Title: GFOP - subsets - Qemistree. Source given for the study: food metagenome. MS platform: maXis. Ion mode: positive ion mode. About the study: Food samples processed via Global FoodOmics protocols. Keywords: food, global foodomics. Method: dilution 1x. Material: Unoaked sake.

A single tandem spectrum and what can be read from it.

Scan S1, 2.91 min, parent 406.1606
84.0442 8 C4H6NO+
86.0945 6
102.0562 7
120.0812 100 C8H10N+
121.0837 8
130.0504 48 C5H8NO3+
131.0515 6
147.0759 24 C5H11N2O3+
148.0792 5
155.0833 4
176.0533 8
186.0938 5
187.1056 13
230.1410 5
231.1115 15
233.1638 10
294.1458 4 C14H20N3O4+
376.7031 4
Result: Ion formula probably C19H24N3O7+. Estimated probability 0.85.
Candidates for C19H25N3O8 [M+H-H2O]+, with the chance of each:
  0.16 Phe-Glu-Glu, NC(Cc1ccccc1)C(=O)NC(CCC(=O)O)C(=O)NC(CCC(=O)O)C(=O)O
  0.04 Glu-Phe-Glu, NC(CCC(=O)O)C(=O)NC(Cc1ccccc1)C(=O)NC(CCC(=O)O)C(=O)O
  0.80 none of these
